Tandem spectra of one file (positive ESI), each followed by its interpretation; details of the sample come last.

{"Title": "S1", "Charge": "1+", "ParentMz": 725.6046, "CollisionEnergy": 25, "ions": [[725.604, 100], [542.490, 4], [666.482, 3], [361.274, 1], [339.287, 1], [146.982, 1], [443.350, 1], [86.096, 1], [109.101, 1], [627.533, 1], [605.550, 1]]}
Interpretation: Small ions: 109.101 C8H13+, 86.096 C5H12N+. Formula: undetermined. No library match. RT = 893 s

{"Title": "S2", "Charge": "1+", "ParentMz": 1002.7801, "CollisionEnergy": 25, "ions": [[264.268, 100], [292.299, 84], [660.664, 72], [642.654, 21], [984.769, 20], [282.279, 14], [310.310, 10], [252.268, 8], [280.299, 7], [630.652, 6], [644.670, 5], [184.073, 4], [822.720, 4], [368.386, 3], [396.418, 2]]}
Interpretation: A weak lead: Hex2Cer 44:1;O2, C56H107NO13, [M+H]+. RT = 884 s.
Peak formulas, by exact mass: 252.268 = C17H34N+ | 264.268 = C18H34N+ | 280.299 = C19H38N+ | 282.279 = C18H36NO+ | 292.299 = C20H38N+ | 310.310 = C20H40NO+ | 642.654 = C44H84NO+ | 644.670 = C44H86NO+ | 660.664 = C44H86NO2+ | 984.769 = C56H106NO12+ (loss of H2O)

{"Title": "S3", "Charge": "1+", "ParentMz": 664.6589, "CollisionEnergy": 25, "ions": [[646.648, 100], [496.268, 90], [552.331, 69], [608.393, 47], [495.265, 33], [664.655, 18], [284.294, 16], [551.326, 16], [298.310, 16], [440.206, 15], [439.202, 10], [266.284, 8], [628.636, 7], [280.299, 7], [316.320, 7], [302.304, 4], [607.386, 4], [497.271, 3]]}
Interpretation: Ion formula C43H86NO3+; adduct and structure open. Some main peaks are unassigned, so the spectrum may be mixed. The spectrum may be mixed. RT = 895 s

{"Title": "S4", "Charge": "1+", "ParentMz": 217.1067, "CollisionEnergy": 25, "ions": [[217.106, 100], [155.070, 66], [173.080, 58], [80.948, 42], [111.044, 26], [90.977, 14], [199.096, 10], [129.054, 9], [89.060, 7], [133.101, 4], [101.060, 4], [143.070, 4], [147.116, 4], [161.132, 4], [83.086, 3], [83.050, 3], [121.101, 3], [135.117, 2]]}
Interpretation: Likely formula C10H16O5 ([M+H]+, ion C10H17O5+). RT = 895 s.
Chance of each structure: Lactone G (AA-DEG), O=C1CCCCC(=O)OCCOCCO1 as [M+H]+ 29% | bis(2-hydroxyethyl) hexanedioate, O=C(CCCCC(=O)OCCO)OCCO as [M+H-H2O]+ 5% | other 66%
Peak formulas, by exact mass: 83.050 = C5H7O+ | 83.086 = C6H11+ | 89.060 = C4H9O2+ | 101.060 = C5H9O2+ | 111.044 = C6H7O2+ | 129.054 = C6H9O3+ (loss of C4H8O2) | 143.070 = C7H11O3+ (loss of C3H6O2) | 155.070 = C8H11O3+ (loss of C2H6O2) | 173.080 = C8H13O4+ (loss of C2H4O) | 199.096 = C10H15O4+ (loss of H2O) | 217.106 = C10H17O5+ (precursor)

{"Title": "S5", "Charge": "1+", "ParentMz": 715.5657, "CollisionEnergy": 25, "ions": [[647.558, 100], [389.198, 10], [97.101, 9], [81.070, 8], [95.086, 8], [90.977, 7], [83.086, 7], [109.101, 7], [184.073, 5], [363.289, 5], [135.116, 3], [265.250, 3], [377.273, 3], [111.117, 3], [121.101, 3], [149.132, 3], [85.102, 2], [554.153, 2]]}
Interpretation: Small ions: 109.101 C8H13+, 97.101 C7H13+, 95.086 C7H11+, 83.086 C6H11+, 81.070 C6H9+. Formula: undetermined. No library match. RT = 893 s

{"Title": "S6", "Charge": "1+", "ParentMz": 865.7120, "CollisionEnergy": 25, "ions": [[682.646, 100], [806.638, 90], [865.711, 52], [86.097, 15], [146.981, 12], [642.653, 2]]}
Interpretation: A weak lead: SM 44:1;O2, C49H99N2O6P, [M+Na]+. RT = 891 s.
Peak formulas, by exact mass: 86.097 = C5H12N+ | 146.981 = C2H5NaO4P+ | 682.646 = C44H85NNaO2+ | 806.638 = C46H90NNaO6P+ (loss of C3H9N) | 865.711 = C49H99N2NaO6P+ (precursor)

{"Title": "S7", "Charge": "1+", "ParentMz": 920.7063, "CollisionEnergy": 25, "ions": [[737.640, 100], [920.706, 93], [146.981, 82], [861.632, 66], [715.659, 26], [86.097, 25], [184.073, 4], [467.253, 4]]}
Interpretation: Ion formula probably C52H100NNaO8P+. RT = 885 s

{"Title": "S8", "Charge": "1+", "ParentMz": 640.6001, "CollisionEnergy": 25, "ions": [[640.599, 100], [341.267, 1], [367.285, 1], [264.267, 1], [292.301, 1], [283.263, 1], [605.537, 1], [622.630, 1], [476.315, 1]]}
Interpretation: Ion formula C41H79NNaO2+; adduct and structure open. This ion alone may not settle the call. RT = 884 s

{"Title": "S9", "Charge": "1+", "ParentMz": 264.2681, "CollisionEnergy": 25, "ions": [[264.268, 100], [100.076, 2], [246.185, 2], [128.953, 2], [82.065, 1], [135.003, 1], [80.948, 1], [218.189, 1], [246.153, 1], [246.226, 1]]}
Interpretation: Ion formula C18H34N+; adduct and structure open. This ion alone may not settle the call. RT = 896 s

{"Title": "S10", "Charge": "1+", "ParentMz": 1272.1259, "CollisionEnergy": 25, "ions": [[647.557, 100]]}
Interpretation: Ion formula probably C78H152NaO10+. This ion alone may not settle the call. Some main peaks are unassigned, so the spectrum may be mixed. RT = 886 s

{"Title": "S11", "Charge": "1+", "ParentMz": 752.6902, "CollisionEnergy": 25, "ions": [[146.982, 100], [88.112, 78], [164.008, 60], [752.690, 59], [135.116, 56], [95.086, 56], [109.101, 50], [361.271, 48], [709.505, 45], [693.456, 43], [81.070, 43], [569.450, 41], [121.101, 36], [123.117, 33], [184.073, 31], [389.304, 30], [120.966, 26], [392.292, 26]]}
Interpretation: Small ions: 135.116 C10H15+, 123.117 C9H15+, 121.101 C9H13+, 109.101 C8H13+, 95.086 C7H11+, 88.112 C5H14N+, 81.070 C6H9+. Formula: undetermined. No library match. RT = 891 s

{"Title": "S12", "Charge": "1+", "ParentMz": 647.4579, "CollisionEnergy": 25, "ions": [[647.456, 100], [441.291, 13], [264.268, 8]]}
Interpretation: Likely formula C42H63O3P ([M+H]+, ion C42H64O3P+). Class: Benzene and substituted derivatives. This scan alone may not settle the call. The spectrum may be mixed. RT = 884 s.
Chance of each structure for C42H63O3P [M+H]+: Irgafos 168, CC(C)(C)c1ccc(OP(Oc2ccc(C(C)(C)C)cc2C(C)(C)C)Oc2ccc(C(C)(C)C)cc2C(C)(C)C)c(C(C)(C)C)c1 27% | tris(3,5-ditert-butylphenyl) phosphite, CC(C)(C)c1cc(OP(Oc2cc(C(C)(C)C)cc(C(C)(C)C)c2)Oc2cc(C(C)(C)C)cc(C(C)(C)C)c2)cc(C(C)(C)C)c1 3% | other 70%

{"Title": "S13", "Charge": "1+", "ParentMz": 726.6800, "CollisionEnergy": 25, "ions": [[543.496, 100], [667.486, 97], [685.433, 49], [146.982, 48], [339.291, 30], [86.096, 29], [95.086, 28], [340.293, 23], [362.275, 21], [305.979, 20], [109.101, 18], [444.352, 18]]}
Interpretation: Small ions: 109.101 C8H13+, 95.086 C7H11+, 86.096 C5H12N+. Commonly read as 86.096 (leucine or isoleucine immonium), though other structures fit. Formula: undetermined. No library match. RT = 894 s

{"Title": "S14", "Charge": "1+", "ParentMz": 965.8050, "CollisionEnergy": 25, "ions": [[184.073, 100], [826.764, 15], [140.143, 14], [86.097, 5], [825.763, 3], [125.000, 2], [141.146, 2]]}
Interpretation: Small ions: 140.143 C9H18N+, 86.097 C5H12N+. Formula: undetermined. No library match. The spectrum may be mixed. RT = 893 s

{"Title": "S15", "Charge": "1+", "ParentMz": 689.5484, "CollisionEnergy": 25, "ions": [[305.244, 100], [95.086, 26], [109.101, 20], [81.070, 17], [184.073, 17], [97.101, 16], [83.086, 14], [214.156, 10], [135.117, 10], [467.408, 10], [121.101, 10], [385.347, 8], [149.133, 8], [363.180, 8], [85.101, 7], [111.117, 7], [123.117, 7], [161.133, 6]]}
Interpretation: Ion formula probably C41H78KO5+. This ion alone may not settle the call. RT = 894 s.
Peak formulas, by exact mass: 81.070 = C6H9+ | 83.086 = C6H11+ | 85.101 = C6H13+ | 95.086 = C7H11+ | 97.101 = C7H13+ | 109.101 = C8H13+ | 111.117 = C8H15+ | 121.101 = C9H13+ | 123.117 = C9H15+ | 135.117 = C10H15+ | 149.133 = C11H17+ | 161.133 = C12H17+ | 184.073 = C9H12O4+•

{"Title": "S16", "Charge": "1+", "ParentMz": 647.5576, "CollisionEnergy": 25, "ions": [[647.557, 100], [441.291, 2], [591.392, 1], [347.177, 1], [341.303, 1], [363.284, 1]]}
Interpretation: Ion formula C39H76NaO5+; adduct and structure open. This ion alone may not settle the call. RT = 893 s

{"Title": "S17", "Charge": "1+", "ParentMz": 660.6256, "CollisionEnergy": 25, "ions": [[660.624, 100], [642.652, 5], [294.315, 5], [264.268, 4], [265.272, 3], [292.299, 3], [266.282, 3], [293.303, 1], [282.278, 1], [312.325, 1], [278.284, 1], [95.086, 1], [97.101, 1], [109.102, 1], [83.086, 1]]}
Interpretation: Ion formula C41H83NNaO3+; adduct and structure open. This ion alone may not settle the call. RT = 897 s

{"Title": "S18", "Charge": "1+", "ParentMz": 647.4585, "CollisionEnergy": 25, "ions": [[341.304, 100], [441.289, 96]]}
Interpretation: Ion formula C42H64O3P+; adduct and structure open. This scan alone may not settle the call. The spectrum may be mixed. RT = 890 s

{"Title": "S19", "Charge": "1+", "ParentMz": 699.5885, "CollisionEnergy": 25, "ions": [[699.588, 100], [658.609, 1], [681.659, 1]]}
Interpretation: Ion formula C43H80NaO5+; adduct and structure open. This ion alone may not settle the call. RT = 885 s

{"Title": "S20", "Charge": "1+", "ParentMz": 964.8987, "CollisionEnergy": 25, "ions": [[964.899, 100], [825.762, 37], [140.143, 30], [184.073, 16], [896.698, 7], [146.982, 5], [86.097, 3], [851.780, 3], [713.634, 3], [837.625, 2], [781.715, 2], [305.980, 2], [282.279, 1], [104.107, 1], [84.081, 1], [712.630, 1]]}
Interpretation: Small ions: 140.143 C9H18N+, 86.097 C5H12N+. Formula: undetermined. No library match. RT = 892 s

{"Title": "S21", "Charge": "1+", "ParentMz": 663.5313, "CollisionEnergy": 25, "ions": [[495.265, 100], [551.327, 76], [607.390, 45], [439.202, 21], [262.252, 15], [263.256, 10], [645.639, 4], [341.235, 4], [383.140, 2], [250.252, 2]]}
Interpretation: Ion formula C39H76KO5+; adduct and structure open. This ion alone may not settle the call. Some main peaks are unassigned, so the spectrum may be mixed. RT = 887 s

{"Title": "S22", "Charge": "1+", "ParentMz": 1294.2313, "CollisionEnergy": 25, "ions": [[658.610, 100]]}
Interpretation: Ion formula C82H162N2NaO6+; adduct and structure open. This ion alone may not settle the call. Some main peaks are unassigned, so the spectrum may be mixed. RT = 883 s

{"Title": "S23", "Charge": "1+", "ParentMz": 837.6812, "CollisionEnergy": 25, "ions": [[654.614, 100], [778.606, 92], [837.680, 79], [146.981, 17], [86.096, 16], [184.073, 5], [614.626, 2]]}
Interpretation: Probably SM 42:1;O2, C47H95N2O6P, as [M+Na]+. RT = 882 s.
Peak formulas, by exact mass: 86.096 = C5H12N+ | 146.981 = C2H5NaO4P+ | 654.614 = C42H81NNaO2+ | 837.680 = C47H95N2NaO6P+ (precursor)

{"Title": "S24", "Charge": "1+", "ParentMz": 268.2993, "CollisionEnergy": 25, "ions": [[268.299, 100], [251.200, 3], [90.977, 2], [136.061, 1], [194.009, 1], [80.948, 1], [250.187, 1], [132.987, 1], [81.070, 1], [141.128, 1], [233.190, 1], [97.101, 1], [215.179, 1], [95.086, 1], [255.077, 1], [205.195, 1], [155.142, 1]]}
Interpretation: Small ions: 97.101 C7H13+. Formula: undetermined. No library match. RT = 896 s

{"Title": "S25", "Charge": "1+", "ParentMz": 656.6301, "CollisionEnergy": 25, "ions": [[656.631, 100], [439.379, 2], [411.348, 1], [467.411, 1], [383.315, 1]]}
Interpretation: Ion formula C42H83NNaO2+; adduct and structure open. This ion alone may not settle the call. RT = 894 s

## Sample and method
Organism: Homo sapiens
Instrument: ABI Sciex 6600 TripleTOF
Study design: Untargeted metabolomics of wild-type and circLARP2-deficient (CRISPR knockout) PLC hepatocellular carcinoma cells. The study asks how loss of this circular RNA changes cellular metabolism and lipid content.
Material: Cultured cells
Strain: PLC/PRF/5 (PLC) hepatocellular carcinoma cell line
Genotype: wild type
Run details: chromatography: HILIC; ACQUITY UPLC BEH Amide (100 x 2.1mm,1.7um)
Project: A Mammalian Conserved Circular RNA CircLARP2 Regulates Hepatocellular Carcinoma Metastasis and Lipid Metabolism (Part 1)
